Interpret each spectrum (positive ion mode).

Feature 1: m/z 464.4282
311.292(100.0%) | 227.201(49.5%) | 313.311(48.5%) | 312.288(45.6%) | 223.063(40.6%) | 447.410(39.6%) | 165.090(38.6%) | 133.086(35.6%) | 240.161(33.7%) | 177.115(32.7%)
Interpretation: Tentative composition C26H58NO5+. This scan alone may not settle the call. Eluted at 8.5 min.

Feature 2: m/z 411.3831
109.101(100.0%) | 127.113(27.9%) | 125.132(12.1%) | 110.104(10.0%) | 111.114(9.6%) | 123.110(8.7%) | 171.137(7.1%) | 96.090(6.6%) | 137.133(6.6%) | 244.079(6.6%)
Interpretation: Fragment formulas: 171.137 C10H19O2+, 125.132 C9H17+, 109.101 C8H13+. Tentative composition C26H51O3+. (p = 0.87). Eluted at 8.4 min.
Structure candidates for C26H50O3 [M+H]+, most likely first: 4-(oxolan-2-yl)butan-2-yl octadecanoate, CCCCCCCCCCCCCCCCCC(=O)OC(C)CCC1CCCO1, p=9%; 6-(oxiran-2-yl)hexyl octadecanoate, CCCCCCCCCCCCCCCCCC(=O)OCCCCCCC1CO1, p=3%; something else, p=88%

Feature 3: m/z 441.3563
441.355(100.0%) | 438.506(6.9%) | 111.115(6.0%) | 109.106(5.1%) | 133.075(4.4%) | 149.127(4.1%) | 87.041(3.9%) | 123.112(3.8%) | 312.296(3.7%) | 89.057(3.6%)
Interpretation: Tentative composition C26H49O5+. This scan alone may not settle the call. Eluted at 7.9 min.

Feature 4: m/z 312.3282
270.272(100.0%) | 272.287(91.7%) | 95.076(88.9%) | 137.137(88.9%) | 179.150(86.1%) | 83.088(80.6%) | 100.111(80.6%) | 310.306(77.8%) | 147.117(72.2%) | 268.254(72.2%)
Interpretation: Tentative composition C20H42NO+. This scan alone may not settle the call. Eluted at 8.2 min.

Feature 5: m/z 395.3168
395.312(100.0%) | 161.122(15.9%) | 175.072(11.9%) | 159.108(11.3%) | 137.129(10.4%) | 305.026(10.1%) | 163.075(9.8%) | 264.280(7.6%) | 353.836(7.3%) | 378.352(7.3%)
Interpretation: Tentative composition C24H43O4+. This scan alone may not settle the call. Eluted at 8.2 min.

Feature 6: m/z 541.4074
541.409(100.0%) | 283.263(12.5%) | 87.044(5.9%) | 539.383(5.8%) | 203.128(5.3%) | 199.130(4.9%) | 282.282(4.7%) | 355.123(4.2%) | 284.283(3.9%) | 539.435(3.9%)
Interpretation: Tentative composition C29H58NaO7+. Another ion of the same compound would help confirm this. Eluted at 8.6 min.

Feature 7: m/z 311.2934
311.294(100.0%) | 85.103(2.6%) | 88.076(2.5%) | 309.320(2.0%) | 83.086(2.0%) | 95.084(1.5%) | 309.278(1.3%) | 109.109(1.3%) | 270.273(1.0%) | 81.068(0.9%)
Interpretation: Ion formula C20H39O2+; adduct and structure open. This scan alone may not settle the call. Eluted at 8.1 min.

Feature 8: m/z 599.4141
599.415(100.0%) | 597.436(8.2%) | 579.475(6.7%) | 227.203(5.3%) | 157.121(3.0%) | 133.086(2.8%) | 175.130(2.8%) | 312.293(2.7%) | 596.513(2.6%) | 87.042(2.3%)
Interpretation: Tentative composition C33H59O9+. This scan alone may not settle the call. Eluted at 8.5 min.

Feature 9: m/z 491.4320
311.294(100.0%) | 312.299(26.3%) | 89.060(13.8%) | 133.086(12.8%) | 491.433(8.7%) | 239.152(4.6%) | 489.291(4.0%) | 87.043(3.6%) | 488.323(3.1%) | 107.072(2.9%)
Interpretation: Ion formula C28H59O6+; adduct and structure open. This scan alone may not settle the call. Some main peaks are unassigned, so the spectrum may be mixed. Eluted at 8.5 min.

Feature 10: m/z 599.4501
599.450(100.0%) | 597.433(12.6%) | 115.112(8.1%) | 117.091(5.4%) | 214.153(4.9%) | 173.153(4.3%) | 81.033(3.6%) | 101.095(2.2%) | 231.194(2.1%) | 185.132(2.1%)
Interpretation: Tentative composition C32H64NaO8+. Another ion of the same compound would help confirm this. (p = 0.75). Eluted at 8.7 min.

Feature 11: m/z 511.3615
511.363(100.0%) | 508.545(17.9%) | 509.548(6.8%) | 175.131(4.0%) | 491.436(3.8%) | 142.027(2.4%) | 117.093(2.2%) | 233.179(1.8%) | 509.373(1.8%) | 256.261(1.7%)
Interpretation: Tentative composition C27H52NaO7+. Another ion of the same compound would help confirm this. Eluted at 8.5 min.

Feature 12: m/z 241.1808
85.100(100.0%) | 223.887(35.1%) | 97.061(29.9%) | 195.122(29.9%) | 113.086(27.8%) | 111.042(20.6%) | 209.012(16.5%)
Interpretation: Tentative composition C14H25O3+. Possibly formed in the source. Eluted at 8.4 min.

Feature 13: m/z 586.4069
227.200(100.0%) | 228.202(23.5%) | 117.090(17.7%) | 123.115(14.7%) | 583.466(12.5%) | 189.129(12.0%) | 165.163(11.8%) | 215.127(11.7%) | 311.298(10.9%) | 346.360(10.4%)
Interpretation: Low-mass fragments fit 165.163 C12H21+. Eluted at 8.6 min.

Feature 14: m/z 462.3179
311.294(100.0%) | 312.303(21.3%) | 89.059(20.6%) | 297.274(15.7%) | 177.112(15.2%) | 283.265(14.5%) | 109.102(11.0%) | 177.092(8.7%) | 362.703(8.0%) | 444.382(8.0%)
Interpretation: Tentative composition C27H44NO5+. This scan alone may not settle the call. (p = 0.80). Eluted at 7.9 min.
Structure candidates for C27H40O5 [M+NH4]+, most likely first: Nummularogenin, CC1CCC2(OC1)OC1CC3C4CCC5CC(O)C(=O)CC5(C)C4CC(=O)C3(C)C1C2C, p=7%; CC1CCC2(OC1)OC1CC3C4CCC5CC(O)CCC5(C)C4C(=O)C(=O)C3(C)C1C2C, p=6%; Kammogenin, CC1CCC2(OC1)OC1CC3C4CC=C5CC(O)C(O)CC5(C)C4CC(=O)C3(C)C1C2C, p=5%; CC1COC2(OC3CC4C5CCC6CC(O)CCC6(C)C5CC(=O)C4(C)C3C2C)C(=O)C1, p=3%; something else, p=79%

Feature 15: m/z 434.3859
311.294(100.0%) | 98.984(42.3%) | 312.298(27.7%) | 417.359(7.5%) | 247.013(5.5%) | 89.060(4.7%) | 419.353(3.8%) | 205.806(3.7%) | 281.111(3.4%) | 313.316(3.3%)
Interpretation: Ion formula C24H52NO5+; adduct and structure open. Some main peaks are unassigned, so the spectrum may be mixed. Eluted at 8.2 min.

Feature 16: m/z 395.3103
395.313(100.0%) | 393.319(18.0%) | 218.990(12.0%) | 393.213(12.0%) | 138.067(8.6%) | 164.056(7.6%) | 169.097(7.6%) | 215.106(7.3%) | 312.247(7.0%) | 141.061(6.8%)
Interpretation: Tentative composition C22H44NaO4+. Another ion of the same compound would help confirm this. Eluted at 8.2 min.

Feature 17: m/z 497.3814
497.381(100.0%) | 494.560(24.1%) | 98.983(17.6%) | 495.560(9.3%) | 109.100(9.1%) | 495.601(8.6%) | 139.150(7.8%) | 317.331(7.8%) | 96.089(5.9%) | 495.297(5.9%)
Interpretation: Low-mass fragments fit 109.100 C8H13+. Eluted at 8.6 min.

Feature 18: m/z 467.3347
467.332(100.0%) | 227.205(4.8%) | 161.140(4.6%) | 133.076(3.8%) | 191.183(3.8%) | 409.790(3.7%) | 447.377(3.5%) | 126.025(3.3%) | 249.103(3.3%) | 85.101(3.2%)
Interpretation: Tentative composition C25H48NaO6+. Another ion of the same compound would help confirm this. Eluted at 8.5 min.

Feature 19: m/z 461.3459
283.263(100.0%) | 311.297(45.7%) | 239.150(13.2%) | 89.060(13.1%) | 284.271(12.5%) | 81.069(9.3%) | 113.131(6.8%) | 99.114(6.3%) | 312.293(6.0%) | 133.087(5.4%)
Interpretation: Main product ions: 283.263 C18H35O2+, 239.150 C10H23O6+, 81.069 C6H9+. Tentatively CCCCCCCCCCCCCCCC(=O)OCCOCCOCCOCCC(=O)O or a related isomer (C25H48O7, [M+H]+). (p = 0.54). Eluted at 8.0 min.
Structure candidates for C25H48O7 [M+H]+, most likely first: CCCCCCCCCCCCCCCC(=O)OCCOCCOCCOCCC(=O)O, p=54%; CCCCCCCCCCCCCCCC(=O)OCCOCCOCCOCC(=O)OC, p=4%; something else, p=42%

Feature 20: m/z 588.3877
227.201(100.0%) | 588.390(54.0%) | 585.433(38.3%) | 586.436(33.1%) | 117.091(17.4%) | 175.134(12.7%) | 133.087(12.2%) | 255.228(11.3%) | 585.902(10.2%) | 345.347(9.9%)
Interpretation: Tentative composition C34H54NO7+. This scan alone may not settle the call. Eluted at 8.6 min.

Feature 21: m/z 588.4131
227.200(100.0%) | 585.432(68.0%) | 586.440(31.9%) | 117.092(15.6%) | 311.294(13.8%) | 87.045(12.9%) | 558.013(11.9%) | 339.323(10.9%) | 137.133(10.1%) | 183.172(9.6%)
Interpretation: Tentative composition C31H58NO9+. This scan alone may not settle the call. (p = 0.67). Eluted at 8.6 min.

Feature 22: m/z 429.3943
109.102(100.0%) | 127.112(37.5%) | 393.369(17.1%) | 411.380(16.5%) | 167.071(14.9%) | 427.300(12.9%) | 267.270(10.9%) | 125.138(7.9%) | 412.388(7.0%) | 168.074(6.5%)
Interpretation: Main product ions: 411.380 C26H51O3+, 127.112 C8H15O+, 109.102 C8H13+. Tentative composition C26H53O4+. (p = 0.88). Eluted at 8.4 min.

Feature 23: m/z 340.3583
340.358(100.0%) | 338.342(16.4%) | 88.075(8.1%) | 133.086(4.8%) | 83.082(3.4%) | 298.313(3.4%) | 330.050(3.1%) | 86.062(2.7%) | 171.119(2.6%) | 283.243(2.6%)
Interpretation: Tentative composition C22H46NO+. This scan alone may not settle the call. Eluted at 8.6 min.

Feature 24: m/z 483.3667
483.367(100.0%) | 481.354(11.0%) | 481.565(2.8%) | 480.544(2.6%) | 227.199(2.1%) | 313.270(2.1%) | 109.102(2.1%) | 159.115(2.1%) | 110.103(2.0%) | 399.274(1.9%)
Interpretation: Ion formula C26H52NaO6+; adduct and structure open. Another ion of the same compound would help confirm this. Eluted at 8.1 min.

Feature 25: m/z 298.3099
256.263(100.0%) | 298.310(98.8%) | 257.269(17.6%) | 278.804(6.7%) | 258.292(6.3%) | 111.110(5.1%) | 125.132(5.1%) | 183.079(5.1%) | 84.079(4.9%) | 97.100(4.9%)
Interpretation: Neutral losses: C3H6 to 256.263. Likely formula C19H39NO ([M+H]+, ion C19H40NO+). This scan alone may not settle the call. (p = 0.86). Eluted at 7.9 min.

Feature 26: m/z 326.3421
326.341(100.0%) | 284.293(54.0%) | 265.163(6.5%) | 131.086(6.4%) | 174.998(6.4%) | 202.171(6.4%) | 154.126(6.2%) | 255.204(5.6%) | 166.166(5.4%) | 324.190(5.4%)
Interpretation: Neutral losses: C3H6 to 284.293. Tentative composition C21H44NO+. (p = 0.73). Eluted at 8.4 min.
Structure candidates for C21H43NO [M+H]+, most likely first: N-propan-2-yloctadecanamide, CCCCCCCCCCCCCCCCCC(=O)NC(C)C, p=14%; 16-methyl-N-propan-2-ylheptadecanamide, CC(C)CCCCCCCCCCCCCCC(=O)NC(C)C, p=4%; something else, p=82%

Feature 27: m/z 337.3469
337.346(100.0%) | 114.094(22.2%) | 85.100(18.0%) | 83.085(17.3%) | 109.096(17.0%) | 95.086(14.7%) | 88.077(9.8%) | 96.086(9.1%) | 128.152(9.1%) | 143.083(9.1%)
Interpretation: Tentative composition C23H45O+. This scan alone may not settle the call. Eluted at 8.6 min.

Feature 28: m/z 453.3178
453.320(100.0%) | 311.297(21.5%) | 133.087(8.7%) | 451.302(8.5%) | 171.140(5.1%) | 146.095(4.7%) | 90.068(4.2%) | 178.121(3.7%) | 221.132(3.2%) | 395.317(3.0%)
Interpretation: Tentative composition C26H45O6+. This scan alone may not settle the call. Eluted at 8.0 min.

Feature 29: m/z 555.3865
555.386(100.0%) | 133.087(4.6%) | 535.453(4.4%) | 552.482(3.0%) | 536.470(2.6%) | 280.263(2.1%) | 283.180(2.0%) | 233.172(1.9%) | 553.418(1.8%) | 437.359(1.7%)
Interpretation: Not annotated. Eluted at 8.5 min.

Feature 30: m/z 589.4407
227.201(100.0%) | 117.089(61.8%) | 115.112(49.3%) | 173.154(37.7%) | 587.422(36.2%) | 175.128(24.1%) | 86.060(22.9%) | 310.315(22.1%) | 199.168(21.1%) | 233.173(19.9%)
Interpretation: Low-mass fragments fit 173.154 C10H21O2+, 115.112 C7H15O+, 86.060 C4H8NO+. Eluted at 8.6 min.

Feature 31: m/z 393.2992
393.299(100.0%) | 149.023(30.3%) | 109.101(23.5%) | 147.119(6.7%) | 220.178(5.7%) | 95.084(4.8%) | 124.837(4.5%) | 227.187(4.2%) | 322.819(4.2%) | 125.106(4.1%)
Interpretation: Tentative composition C24H41O4+. This scan alone may not settle the call. Eluted at 8.4 min.

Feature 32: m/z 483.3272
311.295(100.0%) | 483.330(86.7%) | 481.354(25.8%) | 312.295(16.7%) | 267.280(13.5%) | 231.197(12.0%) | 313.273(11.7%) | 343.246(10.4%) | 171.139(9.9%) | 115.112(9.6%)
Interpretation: Tentative composition C25H48NaO7+. Another ion of the same compound would help confirm this. (p = 0.64). Eluted at 8.0 min.

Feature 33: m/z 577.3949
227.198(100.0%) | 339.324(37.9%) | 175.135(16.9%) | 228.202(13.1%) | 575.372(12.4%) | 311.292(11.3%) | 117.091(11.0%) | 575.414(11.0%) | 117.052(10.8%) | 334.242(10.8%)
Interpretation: Main product ions: 339.324 C22H43O2+, 117.091 C6H13O2+. Tentative composition C30H57O10+. Some main peaks are unassigned, so the spectrum may be mixed. Eluted at 8.6 min.

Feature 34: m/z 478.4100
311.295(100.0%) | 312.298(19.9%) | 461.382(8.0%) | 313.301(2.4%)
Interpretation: Ion formula C26H56NO6+; adduct and structure open. Some main peaks are unassigned, so the spectrum may be mixed. Eluted at 8.2 min.

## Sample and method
Species: Homo sapiens
Mass spectrometer: maXis impact HD
Study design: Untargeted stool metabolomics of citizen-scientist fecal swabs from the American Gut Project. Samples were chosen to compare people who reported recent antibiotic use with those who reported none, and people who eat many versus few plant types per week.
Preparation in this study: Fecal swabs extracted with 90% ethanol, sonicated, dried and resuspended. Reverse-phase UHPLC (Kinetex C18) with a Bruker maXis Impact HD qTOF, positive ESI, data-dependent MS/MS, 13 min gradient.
Extract: 90% ethanol-water
Method: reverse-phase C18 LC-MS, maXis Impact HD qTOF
Material: stool (fecal swab)
Study: American Gut Phase 1 - Metabolomics
Tags: human, stool, fecal, metabolome
